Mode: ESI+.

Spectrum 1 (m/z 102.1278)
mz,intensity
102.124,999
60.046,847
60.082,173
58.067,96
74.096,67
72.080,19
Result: Mass differences fit C3H6 to 60.082. Fragments with one fitting formula: 74.096 C4H12N+, 60.082 C3H10N+. Retention time: 0.1 min.

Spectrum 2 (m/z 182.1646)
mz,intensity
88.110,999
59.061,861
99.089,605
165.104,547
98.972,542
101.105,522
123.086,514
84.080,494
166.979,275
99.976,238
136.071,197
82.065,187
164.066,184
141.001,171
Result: Fragments with one fitting formula: 84.080 C5H10N+, 82.065 C5H8N+, 59.061 C2H7N2+. Retention time: 0.3 min.

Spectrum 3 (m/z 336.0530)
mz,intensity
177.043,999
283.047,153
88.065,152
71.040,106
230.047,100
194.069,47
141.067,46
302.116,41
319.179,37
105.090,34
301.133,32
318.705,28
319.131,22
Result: Likely metal adduct ion. Estimated probability 0.55. Retention time: 0.3 min.

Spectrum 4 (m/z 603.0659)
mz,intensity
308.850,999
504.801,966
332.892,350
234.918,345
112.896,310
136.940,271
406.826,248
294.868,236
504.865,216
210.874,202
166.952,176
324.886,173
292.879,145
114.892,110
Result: Likely inorganic or metal-containing ion. Estimated probability 0.80. Retention time: 0.4 min.

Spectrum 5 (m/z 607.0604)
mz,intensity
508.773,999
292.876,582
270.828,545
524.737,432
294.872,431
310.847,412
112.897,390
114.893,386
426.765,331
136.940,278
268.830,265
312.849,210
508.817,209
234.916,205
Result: Likely inorganic or metal-containing ion. Estimated probability 0.80. Retention time: 0.4 min.

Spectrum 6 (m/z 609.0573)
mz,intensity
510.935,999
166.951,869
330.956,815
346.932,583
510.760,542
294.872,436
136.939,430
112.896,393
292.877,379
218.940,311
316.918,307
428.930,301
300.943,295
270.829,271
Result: Likely inorganic or metal-containing ion. Estimated probability 0.80. Retention time: 0.4 min.

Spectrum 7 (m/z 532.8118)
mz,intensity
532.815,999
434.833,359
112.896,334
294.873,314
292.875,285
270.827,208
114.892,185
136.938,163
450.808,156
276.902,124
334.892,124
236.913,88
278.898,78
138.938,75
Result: Likely inorganic or metal-containing ion. Estimated probability 0.80. Retention time: 0.4 min.

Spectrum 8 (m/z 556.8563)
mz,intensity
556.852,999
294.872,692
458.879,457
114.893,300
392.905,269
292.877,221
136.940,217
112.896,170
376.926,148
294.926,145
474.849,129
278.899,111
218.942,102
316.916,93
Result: Likely inorganic or metal-containing ion. Estimated probability 0.80. Retention time: 0.4 min.

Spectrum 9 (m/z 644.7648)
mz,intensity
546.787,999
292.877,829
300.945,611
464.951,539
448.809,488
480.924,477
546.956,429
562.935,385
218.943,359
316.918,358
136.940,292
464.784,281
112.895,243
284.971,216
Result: Likely inorganic or metal-containing ion. Estimated probability 0.80. Retention time: 0.4 min.

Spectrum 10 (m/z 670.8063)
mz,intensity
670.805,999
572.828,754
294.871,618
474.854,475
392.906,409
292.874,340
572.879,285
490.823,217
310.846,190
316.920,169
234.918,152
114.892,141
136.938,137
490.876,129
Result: Likely inorganic or metal-containing ion. Estimated probability 0.80. Retention time: 0.4 min.

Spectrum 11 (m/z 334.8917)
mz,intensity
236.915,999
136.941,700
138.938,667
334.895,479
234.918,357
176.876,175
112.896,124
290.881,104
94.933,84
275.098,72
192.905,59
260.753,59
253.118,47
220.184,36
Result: Likely inorganic or metal-containing ion. Estimated probability 0.80. Retention time: 0.4 min.

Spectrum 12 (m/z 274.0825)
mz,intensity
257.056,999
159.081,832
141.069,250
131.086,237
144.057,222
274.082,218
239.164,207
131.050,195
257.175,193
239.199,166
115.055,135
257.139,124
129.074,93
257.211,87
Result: Mass differences fit NH3 to 257.056. Tentative formulas, best first: C11H17NO5P+ 0.68; C13H12N3O4+ 0.22. Under C11H17NO5P+: fragments: 257.056 C11H14O5P+, 141.069 C11H9+, 131.086 C10H11+, 131.050 C9H7O+, 115.055 C9H7+. Retention time: 0.5 min.

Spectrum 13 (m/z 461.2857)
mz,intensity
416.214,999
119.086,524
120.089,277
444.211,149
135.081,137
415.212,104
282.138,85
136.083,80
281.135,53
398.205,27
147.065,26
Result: Fragments with one fitting formula: 135.081 C9H11O+, 119.086 C9H11+. Retention time: 0.6 min.

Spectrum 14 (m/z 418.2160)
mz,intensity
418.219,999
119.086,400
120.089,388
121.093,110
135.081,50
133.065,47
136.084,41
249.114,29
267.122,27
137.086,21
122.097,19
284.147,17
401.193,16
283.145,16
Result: Fragments with one fitting formula: 119.086 C9H11+. Tentative formulas, best first: C18H32N3O8+ 0.47. Retention time: 0.7 min.

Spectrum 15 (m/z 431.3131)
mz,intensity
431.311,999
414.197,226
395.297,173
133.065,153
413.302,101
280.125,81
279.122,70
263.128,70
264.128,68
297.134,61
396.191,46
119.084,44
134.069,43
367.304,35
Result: No annotation. Retention time: 0.8 min.

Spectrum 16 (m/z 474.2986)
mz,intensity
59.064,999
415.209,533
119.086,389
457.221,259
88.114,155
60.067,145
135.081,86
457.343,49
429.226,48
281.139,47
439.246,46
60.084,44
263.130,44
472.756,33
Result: Fragments with one fitting formula: 135.081 C9H11O+, 119.086 C9H11+. Retention time: 0.8 min.

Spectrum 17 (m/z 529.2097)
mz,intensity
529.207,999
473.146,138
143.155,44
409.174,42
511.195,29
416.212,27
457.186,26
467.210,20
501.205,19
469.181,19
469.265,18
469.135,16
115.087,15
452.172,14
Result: Fragments with one fitting formula: 143.155 C8H19N2+, 115.087 C5H11N2O+. Retention time: 0.8 min.

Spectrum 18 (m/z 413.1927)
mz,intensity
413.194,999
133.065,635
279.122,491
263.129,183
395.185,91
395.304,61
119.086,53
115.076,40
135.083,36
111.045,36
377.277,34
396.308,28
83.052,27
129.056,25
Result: Ion C24H29O6+, likely [M+H]+ of C24H28O6; structure open. Estimated probability 0.88. Retention time: 0.8 min.
Fragment ions: 413.194 C24H29O6+ precursor; 395.185 C24H27O5+ (H2O lost); 279.122 C15H19O5+; 263.129 C15H19O4+; 133.065 C9H9O+; 119.086 C9H11+; 115.076 C6H11O2+; 111.045 C6H7O2+

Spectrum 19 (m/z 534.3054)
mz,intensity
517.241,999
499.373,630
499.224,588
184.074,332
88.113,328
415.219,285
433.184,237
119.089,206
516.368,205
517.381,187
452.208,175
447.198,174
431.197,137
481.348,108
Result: Fragments with one fitting formula: 88.113 C5H14N+. Retention time: 0.8 min.

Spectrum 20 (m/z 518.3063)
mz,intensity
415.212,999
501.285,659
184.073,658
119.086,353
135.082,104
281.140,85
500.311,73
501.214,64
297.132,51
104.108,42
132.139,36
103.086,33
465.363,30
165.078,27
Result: Mass differences fit NH3 to 501.285. Fragments with one fitting formula: 119.086 C9H11+. Tentative formulas, best first: C22H49NO10P+ 0.14. Retention time: 0.9 min.

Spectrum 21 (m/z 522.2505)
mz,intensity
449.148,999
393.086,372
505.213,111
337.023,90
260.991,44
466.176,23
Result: Tentative formulas, best first: C27H40NO7S+ 0.14. Retention time: 0.9 min.

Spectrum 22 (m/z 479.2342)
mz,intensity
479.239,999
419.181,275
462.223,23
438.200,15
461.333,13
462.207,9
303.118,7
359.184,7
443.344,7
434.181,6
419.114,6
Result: Tentative formulas, best first: C28H35N2O3S+ 0.40; C24H35N2O8+ 0.15. Retention time: 0.9 min.

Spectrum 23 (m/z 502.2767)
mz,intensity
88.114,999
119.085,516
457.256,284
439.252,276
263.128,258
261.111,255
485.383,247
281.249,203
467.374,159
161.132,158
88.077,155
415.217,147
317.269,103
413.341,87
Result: Mass differences fit CH3NO to 457.256. Fragments with one fitting formula: 161.132 C12H17+, 119.085 C9H11+, 88.077 C4H10NO+. Retention time: 0.9 min.

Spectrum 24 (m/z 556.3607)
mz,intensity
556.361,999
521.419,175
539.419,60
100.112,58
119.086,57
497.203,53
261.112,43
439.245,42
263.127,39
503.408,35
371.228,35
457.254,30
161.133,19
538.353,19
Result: Mass differences fit H2O to 538.353. Fragments with one fitting formula: 161.133 C12H17+, 119.086 C9H11+, 100.112 C6H14N+. Retention time: 1.0 min.

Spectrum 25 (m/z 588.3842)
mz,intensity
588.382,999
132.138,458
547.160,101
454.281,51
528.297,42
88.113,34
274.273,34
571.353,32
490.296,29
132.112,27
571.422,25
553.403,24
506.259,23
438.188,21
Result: Fragments with one fitting formula: 132.138 C7H18NO+, 132.112 C5H14N3O+, 88.113 C5H14N+. Retention time: 1.0 min.

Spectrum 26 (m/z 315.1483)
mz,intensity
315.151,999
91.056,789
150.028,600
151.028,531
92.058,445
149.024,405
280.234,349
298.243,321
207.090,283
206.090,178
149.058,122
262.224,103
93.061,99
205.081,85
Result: Best ion formula, uncertain: C19H21O4+. The selected precursor is its M+2 isotope peak. Retention time: 1.0 min.

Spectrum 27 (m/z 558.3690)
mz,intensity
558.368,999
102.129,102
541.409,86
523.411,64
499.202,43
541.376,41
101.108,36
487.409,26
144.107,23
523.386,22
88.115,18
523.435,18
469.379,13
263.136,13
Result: Fragments with one fitting formula: 102.129 C6H16N+, 101.108 C5H13N2+. Retention time: 1.0 min.

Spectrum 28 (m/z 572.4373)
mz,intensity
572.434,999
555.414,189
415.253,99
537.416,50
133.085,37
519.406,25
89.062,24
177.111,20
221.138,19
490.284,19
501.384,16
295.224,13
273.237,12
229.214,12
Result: Ion C28H62NO10+, likely [M+NH4]+ of C28H58O10; structure open. This scan alone may not settle the call. Estimated probability 0.73. Retention time: 1.0 min.
Chance of each structure for C28H58O10 [M+NH4]+: 37% CCCCCCCCCCOCCOCCOCCOCCOCCOCCOCCOCCOCCO; 4% CC(C)CCCCCCCOCCOCCOCCOCCOCCOCCOCCOCCOCCO; 59% none of these
Fragment ions: 572.434 C28H62NO10+ precursor; 555.414 C28H59O10+ (NH3 lost); 415.253 C18H39O10+; 295.224 C18H31O3+; 221.138 C10H21O5+; 177.111 C8H17O4+; 133.085 C6H13O3+

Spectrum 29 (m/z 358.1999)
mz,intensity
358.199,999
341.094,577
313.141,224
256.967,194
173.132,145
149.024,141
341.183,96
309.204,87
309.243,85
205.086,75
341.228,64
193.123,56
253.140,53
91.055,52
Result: Best ion formula, uncertain: C21H28NO4+. This spectrum alone may not be enough to confirm it. Retention time: 1.1 min.

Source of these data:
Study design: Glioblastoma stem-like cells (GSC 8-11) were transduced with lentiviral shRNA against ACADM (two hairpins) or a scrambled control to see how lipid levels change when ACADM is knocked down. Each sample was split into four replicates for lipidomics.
Run type: pooled QC
Project: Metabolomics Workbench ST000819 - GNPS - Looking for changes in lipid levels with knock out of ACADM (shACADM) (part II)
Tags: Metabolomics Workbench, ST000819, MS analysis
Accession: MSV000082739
